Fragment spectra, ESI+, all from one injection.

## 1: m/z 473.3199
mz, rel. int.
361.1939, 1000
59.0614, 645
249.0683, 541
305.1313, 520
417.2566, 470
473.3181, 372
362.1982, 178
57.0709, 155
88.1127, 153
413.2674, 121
Likely formula C29H45O3P ([M+H]+, ion C29H46O3P+). Class: Benzene and substituted derivatives. A better scan would help confirm this. Estimated probability 0.73. RT = 7.3 min.
Candidates for C29H45O3P [M+H]+, with the chance of each: 0.17 bis(2,4-ditert-butylphenyl) methyl phosphite, COP(Oc1ccc(C(C)(C)C)cc1C(C)(C)C)Oc1ccc(C(C)(C)C)cc1C(C)(C)C; 0.15 CC(C)(C)c1ccc(OP(C)(=O)Oc2ccc(C(C)(C)C)cc2C(C)(C)C)c(C(C)(C)C)c1; 0.68 none of these

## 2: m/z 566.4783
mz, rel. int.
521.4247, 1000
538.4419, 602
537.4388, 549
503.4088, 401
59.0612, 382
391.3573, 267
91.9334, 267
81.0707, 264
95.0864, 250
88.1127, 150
Ion formula probably C34H64NO5+. Estimated probability 0.64. RT = 6.8 min

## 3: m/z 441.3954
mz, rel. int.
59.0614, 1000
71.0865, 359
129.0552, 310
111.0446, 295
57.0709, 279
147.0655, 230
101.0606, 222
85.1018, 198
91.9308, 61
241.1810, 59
Likely formula C27H52O4 ([M+H]+, ion C27H53O4+). Class: Fatty Acyls. Estimated probability 0.90. RT = 7.1 min.
Candidates for C27H52O4 [M+H]+, with the chance of each: 0.14 CCCCCCCCCCCCCOC(=O)CCCCC(=O)OCCCCCCCC (in silico); 0.86 none of these

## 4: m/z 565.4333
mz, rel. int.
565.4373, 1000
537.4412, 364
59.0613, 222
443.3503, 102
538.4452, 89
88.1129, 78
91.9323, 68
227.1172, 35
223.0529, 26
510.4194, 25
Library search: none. No confident formula. Precursor loses CO to 537.4412. Low-mass fragments fit 88.1129 C5H14N+, 59.0613 C2H7N2+. RT = 6.9 min

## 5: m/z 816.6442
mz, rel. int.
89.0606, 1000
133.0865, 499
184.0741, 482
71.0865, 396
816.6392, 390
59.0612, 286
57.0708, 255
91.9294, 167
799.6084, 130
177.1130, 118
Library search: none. No confident formula. Low-mass fragments fit 89.0606 C4H9O2+, 71.0865 C5H11+, 59.0612 C2H7N2+, 57.0708 C4H9+. Possible markers: 89.0606 (polyethylene glycol unit). RT = 7.0 min

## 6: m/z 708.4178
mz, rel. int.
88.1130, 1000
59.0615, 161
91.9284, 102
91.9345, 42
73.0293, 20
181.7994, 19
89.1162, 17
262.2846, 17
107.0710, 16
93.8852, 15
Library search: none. No confident formula. Low-mass fragments fit 88.1130 C5H14N+, 59.0615 C2H7N2+. RT = 7.2 min

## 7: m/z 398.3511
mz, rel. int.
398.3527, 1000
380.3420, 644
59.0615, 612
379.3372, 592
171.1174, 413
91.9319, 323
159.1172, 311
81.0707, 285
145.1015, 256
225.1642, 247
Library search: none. No confident formula. Precursor loses H2O to 380.3420. Low-mass fragments fit 81.0707 C6H9+, 59.0615 C2H7N2+. RT = 7.1 min

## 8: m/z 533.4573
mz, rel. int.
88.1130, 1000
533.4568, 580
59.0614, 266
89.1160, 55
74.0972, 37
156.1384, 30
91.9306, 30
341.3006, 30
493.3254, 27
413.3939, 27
Ion formula C32H62NaO4+; adduct and structure open. This ion alone may not settle the call. Much of the strong signal is not assigned to this ion. RT = 7.1 min

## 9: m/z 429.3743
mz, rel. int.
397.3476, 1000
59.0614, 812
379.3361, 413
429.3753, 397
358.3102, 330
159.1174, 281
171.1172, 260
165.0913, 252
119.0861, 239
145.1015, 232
Ion formula probably C29H49O2+. Estimated probability 0.80. RT = 7.1 min

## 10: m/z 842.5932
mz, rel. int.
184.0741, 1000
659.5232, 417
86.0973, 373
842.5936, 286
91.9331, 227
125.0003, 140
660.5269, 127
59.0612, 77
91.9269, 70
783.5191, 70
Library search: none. No confident formula. Low-mass fragments fit 86.0973 C5H12N+, 59.0612 C2H7N2+. RT = 6.9 min

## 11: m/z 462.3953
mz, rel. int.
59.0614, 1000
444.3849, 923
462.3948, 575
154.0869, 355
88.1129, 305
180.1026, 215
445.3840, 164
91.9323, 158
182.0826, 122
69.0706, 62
Ion formula probably C29H52NO3+. A better scan would help confirm this. Estimated probability 0.87. RT = 7.2 min

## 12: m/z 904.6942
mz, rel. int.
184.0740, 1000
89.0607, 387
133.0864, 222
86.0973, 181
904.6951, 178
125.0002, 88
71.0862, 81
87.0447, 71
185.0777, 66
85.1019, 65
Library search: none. No confident formula. Low-mass fragments fit 89.0607 C4H9O2+, 87.0447 C4H7O2+, 86.0973 C5H12N+, 85.1019 C6H13+, 71.0862 C5H11+. Possible markers: 89.0607 (polyethylene glycol unit). RT = 6.9 min

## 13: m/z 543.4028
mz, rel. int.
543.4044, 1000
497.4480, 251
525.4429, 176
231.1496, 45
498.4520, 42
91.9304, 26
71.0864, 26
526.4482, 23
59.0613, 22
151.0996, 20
Ion formula probably C32H56NaO5+. This ion alone may not settle the call. RT = 6.8 min

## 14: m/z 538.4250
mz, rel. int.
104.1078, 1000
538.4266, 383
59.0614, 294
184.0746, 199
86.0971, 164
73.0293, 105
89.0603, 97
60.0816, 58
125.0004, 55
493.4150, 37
A weak lead: LPC O-20:0, C28H60NO6P, [M+H]+. Estimated probability 0.61. RT = 7.2 min

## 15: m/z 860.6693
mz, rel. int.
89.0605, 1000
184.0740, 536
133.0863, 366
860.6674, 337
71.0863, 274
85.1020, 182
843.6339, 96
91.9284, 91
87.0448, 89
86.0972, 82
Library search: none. No confident formula. Low-mass fragments fit 89.0605 C4H9O2+, 87.0448 C4H7O2+, 86.0972 C5H12N+, 85.1020 C6H13+, 71.0863 C5H11+. Possible markers: 89.0605 (polyethylene glycol unit). RT = 6.9 min

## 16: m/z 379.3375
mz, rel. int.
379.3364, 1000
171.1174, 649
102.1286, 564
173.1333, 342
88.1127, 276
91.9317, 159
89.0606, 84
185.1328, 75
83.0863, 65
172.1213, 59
Ion formula probably C28H43+. This ion alone may not settle the call. Estimated probability 0.79. RT = 7.1 min

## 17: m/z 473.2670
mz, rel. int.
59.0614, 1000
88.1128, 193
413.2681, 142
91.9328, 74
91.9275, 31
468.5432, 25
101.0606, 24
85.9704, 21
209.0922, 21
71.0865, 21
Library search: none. No confident formula. Low-mass fragments fit 88.1128 C5H14N+, 59.0614 C2H7N2+. RT = 7.0 min

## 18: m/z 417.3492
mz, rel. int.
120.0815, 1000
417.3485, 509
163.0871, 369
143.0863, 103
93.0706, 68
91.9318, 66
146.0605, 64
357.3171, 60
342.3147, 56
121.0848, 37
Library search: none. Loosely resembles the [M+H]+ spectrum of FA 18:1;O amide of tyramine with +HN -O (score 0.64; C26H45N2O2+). Tentative formulas, best first: C26H45N2O2+, score 0.54. Top candidate: [M+H]+ of C26H44N2O2. Low-mass fragments fit 143.0863 C11H11+, 120.0815 C8H10N+, 93.0706 C7H9+. Possible markers: 120.0815 (phenylalanine immonium). RT = 7.3 min

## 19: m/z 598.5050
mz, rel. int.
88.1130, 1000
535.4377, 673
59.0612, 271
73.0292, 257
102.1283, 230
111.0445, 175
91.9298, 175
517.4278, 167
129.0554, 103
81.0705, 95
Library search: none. Tentative formulas, best first: C35H68NO6+, score 0.60. Low-mass fragments fit 102.1283 C6H16N+, 88.1130 C5H14N+, 81.0705 C6H9+, 73.0292 C3H5O2+. RT = 6.8 min

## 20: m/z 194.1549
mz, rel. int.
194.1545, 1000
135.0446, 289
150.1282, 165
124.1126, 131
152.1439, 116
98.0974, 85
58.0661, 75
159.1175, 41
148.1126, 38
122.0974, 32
Ion formula probably C12H20NO+. Estimated probability 0.70. RT = 7.0 min

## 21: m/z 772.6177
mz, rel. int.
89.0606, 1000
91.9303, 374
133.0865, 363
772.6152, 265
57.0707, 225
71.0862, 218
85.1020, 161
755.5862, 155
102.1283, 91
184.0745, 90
[M+NH4]+ of C40H82O12; a weak lead is CCCCCCCCCCCCCCCCCCOCCOCCOCCOCCOCCOCCOCCOCCOCCOCCOCCO or something close to it. Class: Organooxygen compounds. Estimated probability 0.62. RT = 7.2 min.
Candidates for C40H82O12 [M+NH4]+, with the chance of each: 0.62 CCCCCCCCCCCCCCCCCCOCCOCCOCCOCCOCCOCCOCCOCCOCCOCCOCCO; 0.38 none of these

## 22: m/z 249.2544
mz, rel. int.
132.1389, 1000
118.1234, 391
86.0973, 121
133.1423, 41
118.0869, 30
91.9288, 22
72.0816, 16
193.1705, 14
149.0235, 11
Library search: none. No confident formula. Low-mass fragments fit 132.1389 C7H18NO+, 118.1234 C6H16NO+. RT = 7.0 min

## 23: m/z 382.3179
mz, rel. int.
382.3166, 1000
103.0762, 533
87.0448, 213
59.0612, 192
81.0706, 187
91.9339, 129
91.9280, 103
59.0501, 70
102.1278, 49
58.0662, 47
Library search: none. Tentative formulas, best first: C20H40N5O2+, score 0.33. Low-mass fragments fit 102.1278 C6H16N+, 87.0448 C4H7O2+, 81.0706 C6H9+, 59.0612 C2H7N2+, 59.0501 C3H7O+, 58.0662 C3H8N+. RT = 7.2 min

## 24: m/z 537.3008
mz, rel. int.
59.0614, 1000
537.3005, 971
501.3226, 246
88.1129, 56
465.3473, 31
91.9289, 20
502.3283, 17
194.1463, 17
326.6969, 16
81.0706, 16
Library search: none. No confident formula. Low-mass fragments fit 88.1129 C5H14N+, 59.0614 C2H7N2+. RT = 7.0 min

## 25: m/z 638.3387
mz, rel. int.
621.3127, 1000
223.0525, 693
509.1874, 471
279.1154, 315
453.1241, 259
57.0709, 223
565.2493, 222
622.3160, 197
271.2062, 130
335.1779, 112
Tentatively CC(C)(C)c1ccc(OP2OCC3(CO2)COP(=O)(Oc2ccc(C(C)(C)C)cc2C(C)(C)C)OC3)c(C(C)(C)C)c1 (C33H50O7P2, [M+NH4]+). Estimated probability 0.55. RT = 6.9 min.
Candidates for C33H50O7P2 [M+NH4]+, with the chance of each: 0.55 CC(C)(C)c1ccc(OP2OCC3(CO2)COP(=O)(Oc2ccc(C(C)(C)C)cc2C(C)(C)C)OC3)c(C(C)(C)C)c1; 0.45 none of these

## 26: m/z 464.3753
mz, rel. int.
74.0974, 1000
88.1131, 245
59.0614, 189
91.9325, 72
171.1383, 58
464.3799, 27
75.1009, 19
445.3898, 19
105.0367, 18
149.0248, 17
Ion formula probably C28H50NO4+. A better scan would help confirm this. Estimated probability 0.82. RT = 7.0 min

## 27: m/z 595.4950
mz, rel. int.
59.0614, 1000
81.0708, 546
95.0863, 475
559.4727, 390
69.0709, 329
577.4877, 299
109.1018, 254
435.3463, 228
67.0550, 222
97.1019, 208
Ion formula probably C36H67O6+. Estimated probability 0.88. RT = 7.1 min

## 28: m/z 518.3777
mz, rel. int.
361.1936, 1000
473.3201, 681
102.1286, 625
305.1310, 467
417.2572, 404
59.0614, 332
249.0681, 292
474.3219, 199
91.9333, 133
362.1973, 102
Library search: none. No confident formula. Precursor loses C2H7N to 473.3201. Low-mass fragments fit 102.1286 C6H16N+, 59.0614 C2H7N2+. RT = 7.3 min

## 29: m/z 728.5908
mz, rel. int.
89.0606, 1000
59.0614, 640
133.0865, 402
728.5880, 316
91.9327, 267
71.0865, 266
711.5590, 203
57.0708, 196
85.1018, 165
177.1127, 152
[M+NH4]+ of C38H78O11; a weak lead is CCCCCCCCCCCCCCCCCCOCCOCCOCCOCCOCCOCCOCCOCCOCCOCCO or something close to it. Class: Organooxygen compounds. Estimated probability 0.56. RT = 7.3 min.
Candidates for C38H78O11 [M+NH4]+, with the chance of each: 0.56 CCCCCCCCCCCCCCCCCCOCCOCCOCCOCCOCCOCCOCCOCCOCCOCCO; 0.44 none of these

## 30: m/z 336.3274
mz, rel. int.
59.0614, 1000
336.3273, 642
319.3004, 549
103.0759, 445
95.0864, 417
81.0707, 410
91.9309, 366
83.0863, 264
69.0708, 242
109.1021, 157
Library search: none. No confident formula. Low-mass fragments fit 109.1021 C8H13+, 95.0864 C7H11+, 83.0863 C6H11+, 81.0707 C6H9+, 69.0708 C5H9+, 59.0614 C2H7N2+. RT = 7.2 min

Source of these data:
Organism or sample type: Homo sapiens
Mass spectrometer: Q-Exactive
Preparation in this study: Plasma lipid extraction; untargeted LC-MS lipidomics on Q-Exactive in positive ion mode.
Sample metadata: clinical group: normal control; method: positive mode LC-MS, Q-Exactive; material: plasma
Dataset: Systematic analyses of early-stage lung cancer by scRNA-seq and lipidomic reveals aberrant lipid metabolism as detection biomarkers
